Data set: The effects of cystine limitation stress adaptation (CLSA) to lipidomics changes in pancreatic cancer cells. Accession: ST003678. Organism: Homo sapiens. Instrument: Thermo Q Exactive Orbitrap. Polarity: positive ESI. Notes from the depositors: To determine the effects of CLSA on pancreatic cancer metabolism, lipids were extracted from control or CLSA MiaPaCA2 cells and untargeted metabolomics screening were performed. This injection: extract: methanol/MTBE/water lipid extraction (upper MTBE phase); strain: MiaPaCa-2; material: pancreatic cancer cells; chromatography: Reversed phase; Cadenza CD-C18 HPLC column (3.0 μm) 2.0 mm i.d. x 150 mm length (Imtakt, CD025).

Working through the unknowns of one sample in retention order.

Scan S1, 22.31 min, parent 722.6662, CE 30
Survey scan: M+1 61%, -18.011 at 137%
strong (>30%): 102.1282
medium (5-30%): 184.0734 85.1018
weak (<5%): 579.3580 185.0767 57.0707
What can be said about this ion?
Low-mass fragments fit 102.1282 C6H16N+, 85.1018 C6H13+. Tentative formulas, best first: C45H88NO5+ (score 0.85, explains 86%). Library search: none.

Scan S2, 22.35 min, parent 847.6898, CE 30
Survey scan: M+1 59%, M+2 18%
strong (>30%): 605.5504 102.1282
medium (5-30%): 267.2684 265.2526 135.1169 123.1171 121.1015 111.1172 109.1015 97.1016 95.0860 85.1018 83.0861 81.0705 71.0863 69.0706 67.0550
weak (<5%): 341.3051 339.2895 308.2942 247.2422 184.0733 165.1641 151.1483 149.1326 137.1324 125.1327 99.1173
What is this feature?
Low-mass fragments fit 135.1169 C10H15+, 123.1171 C9H15+, 121.1015 C9H13+, 111.1172 C8H15+, 109.1015 C8H13+, 102.1282 C6H16N+, 97.1016 C7H13+, 95.0860 C7H11+, 85.1018 C6H13+, 83.0861 C6H11+, 81.0705 C6H9+, 71.0863 C5H11+, 69.0706 C5H9+, 67.0550 C5H7+. No formula scored well. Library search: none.

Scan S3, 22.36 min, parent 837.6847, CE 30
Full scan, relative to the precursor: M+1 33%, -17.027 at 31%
strong (>30%): 184.0733 [C5H15NO4P+]
medium (5-30%): 86.0970 [C5H12N+]
weak (<5%): 124.9999 104.1073 60.0816
Identity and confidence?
Likely formula C49H93N2O6P ([M+H]+, ion C49H94N2O6P+).
